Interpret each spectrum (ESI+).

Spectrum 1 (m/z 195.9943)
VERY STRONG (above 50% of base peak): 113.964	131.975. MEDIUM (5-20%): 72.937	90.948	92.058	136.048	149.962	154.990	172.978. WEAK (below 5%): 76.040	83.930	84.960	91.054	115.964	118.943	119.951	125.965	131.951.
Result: Reads as inorganic or metal-containing ion. Estimated probability 0.80. tR 109 s.

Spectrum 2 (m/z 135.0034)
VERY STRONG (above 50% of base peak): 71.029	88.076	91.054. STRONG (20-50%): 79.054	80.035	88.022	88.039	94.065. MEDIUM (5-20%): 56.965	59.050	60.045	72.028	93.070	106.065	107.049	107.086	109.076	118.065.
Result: No confident match or formula. tR 109 s.

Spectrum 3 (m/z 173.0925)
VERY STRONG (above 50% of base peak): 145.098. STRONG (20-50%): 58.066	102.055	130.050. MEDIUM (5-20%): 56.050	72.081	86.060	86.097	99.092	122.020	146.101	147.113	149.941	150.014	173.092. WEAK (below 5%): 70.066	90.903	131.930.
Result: Tentative composition C7H13N2O3+. Class: Carboxylic acids and derivatives. Estimated probability 0.71. tR 111 s.
Peak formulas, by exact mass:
- 173.092 C7H13N2O3+ precursor
- 145.098 C6H13N2O2+ (loss of CO)
- 130.050 C5H8NO3+ (loss of C2H5N)
- 102.055 C4H8NO2+ (loss of C3H5NO)
- 99.092 C5H11N2+ (loss of C2H2O3)
- 86.097 C5H12N+ (loss of C2HNO3)
- 86.060 C4H8NO+ (loss of C3H5NO2)
- 72.081 C4H10N+
- 70.066 C4H8N+
- 58.066 C3H8N+
- 56.050 C3H6N+

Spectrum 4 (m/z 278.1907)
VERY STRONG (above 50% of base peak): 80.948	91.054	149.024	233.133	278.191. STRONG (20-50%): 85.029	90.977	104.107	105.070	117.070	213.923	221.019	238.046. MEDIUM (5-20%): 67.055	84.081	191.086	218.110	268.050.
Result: Composition C20H24N+; not identified further. Some main peaks are unassigned, so the spectrum may be mixed. tR 111 s.

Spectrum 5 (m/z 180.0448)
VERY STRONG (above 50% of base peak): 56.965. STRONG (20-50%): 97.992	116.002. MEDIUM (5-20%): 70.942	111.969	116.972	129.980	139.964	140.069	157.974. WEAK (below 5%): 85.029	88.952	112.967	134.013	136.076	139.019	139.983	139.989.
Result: Likely calcium adduct ion: CaC6H10N3O+. Estimated probability 0.52. tR 112 s.

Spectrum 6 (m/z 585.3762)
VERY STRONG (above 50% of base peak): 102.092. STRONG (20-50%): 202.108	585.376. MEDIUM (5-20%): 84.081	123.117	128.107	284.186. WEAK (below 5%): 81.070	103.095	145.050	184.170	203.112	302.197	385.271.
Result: Tentative composition C30H53N2O9+. Estimated probability 0.69. tR 113 s.
Structure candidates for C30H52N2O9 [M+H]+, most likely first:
- CC1(C)CC(OC(=O)CCC(=O)OC2CC(C)(C)N(CCOC(=O)CCC(=O)O)C(C)(C)C2)CC(C)(C)N1CCO (in silico) 0.10
- not listed 0.90
Peak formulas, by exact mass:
- 585.376 C30H53N2O9+ precursor
- 385.271 C20H37N2O5+
- 302.197 C15H28NO5+
- 284.186 C15H26NO4+
- 202.108 C9H16NO4+
- 145.050 C6H9O4+
- 128.107 C7H14NO+
- 123.117 C9H15+
- 102.092 C5H12NO+
- 84.081 C5H10N+

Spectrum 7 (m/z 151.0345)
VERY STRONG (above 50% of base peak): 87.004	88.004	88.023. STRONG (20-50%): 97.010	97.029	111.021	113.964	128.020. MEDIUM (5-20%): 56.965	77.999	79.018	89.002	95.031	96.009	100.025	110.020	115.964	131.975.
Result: Not annotated. tR 114 s.

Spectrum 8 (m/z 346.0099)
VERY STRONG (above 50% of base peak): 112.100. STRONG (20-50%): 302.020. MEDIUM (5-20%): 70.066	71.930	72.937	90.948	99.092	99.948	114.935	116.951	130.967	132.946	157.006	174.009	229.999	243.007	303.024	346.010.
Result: Likely iron adduct ion: FeC10H14N2O8+. Estimated probability 0.67. tR 114 s.

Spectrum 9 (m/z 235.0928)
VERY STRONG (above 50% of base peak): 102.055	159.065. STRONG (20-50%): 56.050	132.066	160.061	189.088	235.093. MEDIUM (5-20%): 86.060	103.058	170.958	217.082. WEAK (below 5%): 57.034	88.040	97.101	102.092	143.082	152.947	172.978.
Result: Tentatively Ethylenediaminetriacetic acid, O=C(O)CNCCN(CC(=O)O)CC(=O)O (C8H14N2O6, [M+H]+). Estimated probability 0.54. tR 115 s.
Structure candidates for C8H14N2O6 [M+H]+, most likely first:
- Ethylenediaminetriacetic acid, O=C(O)CNCCN(CC(=O)O)CC(=O)O 0.54
- not listed 0.46
Peak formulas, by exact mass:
- 235.093 C8H15N2O6+ precursor
- 217.082 C8H13N2O5+ (loss of H2O)
- 189.088 C7H13N2O4+ (loss of CH2O2)
- 160.061 C6H10NO4+ (loss of C2H5NO2)
- 159.065 C7H11O4+ (loss of CH4N2O2)
- 132.066 C5H10NO3+
- 102.055 C4H8NO2+
- 97.101 C7H13+
- 86.060 C4H8NO+
- 57.034 C3H5O+
- 56.050 C3H6N+

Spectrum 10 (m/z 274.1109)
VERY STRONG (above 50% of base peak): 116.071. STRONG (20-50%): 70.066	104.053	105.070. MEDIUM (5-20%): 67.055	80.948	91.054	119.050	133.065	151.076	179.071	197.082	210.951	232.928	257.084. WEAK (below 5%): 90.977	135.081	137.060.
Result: Tentative composition C12H20NO4S+. Estimated probability 0.73. tR 116 s.
Peak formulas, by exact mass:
- 257.084 C12H17O4S+ (loss of NH3)
- 197.082 C10H13O4+ (loss of C2H7NS)
- 179.071 C10H11O3+ (loss of C2H9NOS)
- 151.076 C9H11O2+
- 137.060 C8H9O2+
- 135.081 C9H11O+
- 133.065 C9H9O+
- 119.050 C8H7O+
- 116.071 C5H10NO2+
- 105.070 C8H9+
- 104.053 C4H10NS+
- 91.054 C7H7+
- 70.066 C4H8N+
- 67.055 C5H7+

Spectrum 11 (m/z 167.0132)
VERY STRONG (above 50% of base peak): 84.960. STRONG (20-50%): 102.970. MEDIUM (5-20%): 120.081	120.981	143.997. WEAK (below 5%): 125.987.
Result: Likely calcium adduct ion: CaC5H7N2O2+. Estimated probability 0.86. tR 116 s.

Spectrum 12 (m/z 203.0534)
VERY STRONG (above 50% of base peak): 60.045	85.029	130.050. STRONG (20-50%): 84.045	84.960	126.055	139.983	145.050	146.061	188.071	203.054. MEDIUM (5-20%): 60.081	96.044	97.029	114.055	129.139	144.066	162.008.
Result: Tentative composition C6H12NaO6+. This spectrum alone may not be enough to confirm it. Some main peaks are unassigned, so the spectrum may be mixed. tR 117 s.

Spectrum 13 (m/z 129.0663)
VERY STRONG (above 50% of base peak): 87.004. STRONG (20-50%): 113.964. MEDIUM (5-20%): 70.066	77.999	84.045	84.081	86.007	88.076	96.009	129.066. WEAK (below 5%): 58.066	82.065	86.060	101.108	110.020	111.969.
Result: Tentative composition C5H9N2O2+. This ion alone may not settle the call. Some main peaks are unassigned, so the spectrum may be mixed. tR 118 s.

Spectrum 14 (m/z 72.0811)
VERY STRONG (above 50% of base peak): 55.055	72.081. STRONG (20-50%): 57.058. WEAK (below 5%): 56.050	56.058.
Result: Tentative composition C4H10N+. May be an in-source fragment. Estimated probability 0.87. tR 118 s.
Peak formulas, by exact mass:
- 72.081 C4H10N+ precursor
- 56.050 C3H6N+ (loss of CH4)
- 55.055 C4H7+ (loss of NH3)

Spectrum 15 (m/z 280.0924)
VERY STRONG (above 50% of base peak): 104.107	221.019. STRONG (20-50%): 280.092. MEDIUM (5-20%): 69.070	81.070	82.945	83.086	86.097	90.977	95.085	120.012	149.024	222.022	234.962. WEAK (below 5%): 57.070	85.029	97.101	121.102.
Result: [M+Na]+ of C8H20NO6P; probably Glycero-3-phosphocholine, C[N+](C)(C)CCOP(=O)([O-])OCC(O)CO or a near isomer. Estimated probability 0.75. tR 118 s.
Structure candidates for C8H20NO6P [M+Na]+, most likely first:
- Glycero-3-phosphocholine, C[N+](C)(C)CCOP(=O)([O-])OCC(O)CO 0.36
- beta-glycerylphosphocholine, C[N+](C)(C)CCOP(=O)([O-])OC(CO)CO 0.05
- not listed 0.59
Peak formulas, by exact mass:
- 280.092 C8H20NNaO6P+ precursor
- 221.019 C5H11NaO6P+ (loss of C3H9N)
- 104.107 C5H14NO+
- 95.085 C7H11+
- 86.097 C5H12N+
- 83.086 C6H11+
- 81.070 C6H9+
- 69.070 C5H9+

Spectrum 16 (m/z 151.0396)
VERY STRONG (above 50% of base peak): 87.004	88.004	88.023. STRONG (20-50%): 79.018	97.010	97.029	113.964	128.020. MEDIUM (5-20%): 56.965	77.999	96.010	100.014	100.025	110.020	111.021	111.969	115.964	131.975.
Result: Fragments with one fitting formula: 79.018 C5H3O+. tR 118 s.

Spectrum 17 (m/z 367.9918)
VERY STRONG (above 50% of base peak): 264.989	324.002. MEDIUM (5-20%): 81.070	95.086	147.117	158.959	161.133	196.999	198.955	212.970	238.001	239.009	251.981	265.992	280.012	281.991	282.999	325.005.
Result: Likely iron adduct ion: FeC9H14NO11+. Estimated probability 0.80. tR 119 s.

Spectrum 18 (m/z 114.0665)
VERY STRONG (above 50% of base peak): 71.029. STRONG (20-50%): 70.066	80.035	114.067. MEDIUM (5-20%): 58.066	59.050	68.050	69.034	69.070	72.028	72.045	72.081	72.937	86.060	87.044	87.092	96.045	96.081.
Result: Tentative composition C4H8N3O+. This spectrum alone may not be enough to confirm it. Some main peaks are unassigned, so the spectrum may be mixed. tR 119 s.

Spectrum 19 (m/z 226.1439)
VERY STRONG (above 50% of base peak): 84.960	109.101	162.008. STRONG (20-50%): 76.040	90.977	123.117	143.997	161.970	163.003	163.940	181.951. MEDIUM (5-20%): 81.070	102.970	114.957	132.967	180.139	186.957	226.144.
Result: Ion C12H20NO3+, likely [M+H]+ of C12H19NO3; structure open. Some main peaks are unassigned, so the spectrum may be mixed. tR 123 s.

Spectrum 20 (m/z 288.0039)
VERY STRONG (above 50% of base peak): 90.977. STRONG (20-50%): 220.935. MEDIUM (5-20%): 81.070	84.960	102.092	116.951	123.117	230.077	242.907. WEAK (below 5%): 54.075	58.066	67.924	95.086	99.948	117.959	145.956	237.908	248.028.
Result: Reads as inorganic or metal-containing ion. Estimated probability 0.80. tR 124 s.

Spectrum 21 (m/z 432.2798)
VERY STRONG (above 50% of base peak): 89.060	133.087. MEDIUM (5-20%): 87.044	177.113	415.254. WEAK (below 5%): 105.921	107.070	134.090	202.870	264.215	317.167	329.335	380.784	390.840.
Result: [M+NH4]+ of C18H38O10, probably Nonaethylene glycol, OCCOCCOCCOCCOCCOCCOCCOCCOCCO. Class: Organooxygen compounds. Estimated probability 0.87. tR 125 s.
Structure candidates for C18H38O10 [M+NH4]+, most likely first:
- Nonaethylene glycol, OCCOCCOCCOCCOCCOCCOCCOCCOCCO 0.87
- not listed 0.13
Peak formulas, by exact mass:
- 415.254 C18H39O10+ (loss of NH3)
- 177.113 C8H17O4+ (piece *CCOCCOCCOCCO)
- 133.087 C6H13O3+ (piece *CCOCCOCCO)
- 89.060 C4H9O2+ (piece *CCOCCO)
- 87.044 C4H7O2+

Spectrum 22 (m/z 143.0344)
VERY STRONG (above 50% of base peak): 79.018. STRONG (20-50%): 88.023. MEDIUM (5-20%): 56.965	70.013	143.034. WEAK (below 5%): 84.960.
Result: Tentative composition C6H7O4+. A better scan would help confirm this. Estimated probability 0.74. tR 126 s.
Peak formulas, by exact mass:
- 143.034 C6H7O4+ precursor
- 79.018 C5H3O+ (loss of CH2O2 + H2O)

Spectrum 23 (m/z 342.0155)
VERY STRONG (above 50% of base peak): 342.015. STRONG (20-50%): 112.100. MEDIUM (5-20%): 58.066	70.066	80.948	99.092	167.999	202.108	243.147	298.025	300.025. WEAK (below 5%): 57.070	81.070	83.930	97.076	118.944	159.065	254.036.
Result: Precursor loses CO2 to 298.025. Fragments with one fitting formula: 99.092 C5H11N2+, 97.076 C5H9N2+, 81.070 C6H9+, 70.066 C4H8N+, 58.066 C3H8N+, 57.070 C4H9+. Commonly read as 70.066 (proline immonium), though other structures fit. tR 127 s.

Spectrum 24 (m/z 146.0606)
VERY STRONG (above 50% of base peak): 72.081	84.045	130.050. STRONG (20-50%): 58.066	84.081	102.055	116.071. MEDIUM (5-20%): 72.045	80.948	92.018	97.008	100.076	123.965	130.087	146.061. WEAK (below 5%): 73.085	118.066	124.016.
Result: Tentative composition C9H8NO+. May be an in-source fragment. Some main peaks are unassigned, so the spectrum may be mixed. tR 127 s.

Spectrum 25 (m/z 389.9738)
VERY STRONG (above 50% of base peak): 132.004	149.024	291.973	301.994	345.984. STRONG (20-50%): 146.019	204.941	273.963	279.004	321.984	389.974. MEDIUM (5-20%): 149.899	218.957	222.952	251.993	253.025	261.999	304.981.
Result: Precursor loses CO2 to 345.984. tR 129 s.

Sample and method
Species: Mus musculus
Acquired on: Q Exactive
Preparation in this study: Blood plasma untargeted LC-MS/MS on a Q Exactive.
Sample metadata: material: blood plasma; time: 10 weeks
Study: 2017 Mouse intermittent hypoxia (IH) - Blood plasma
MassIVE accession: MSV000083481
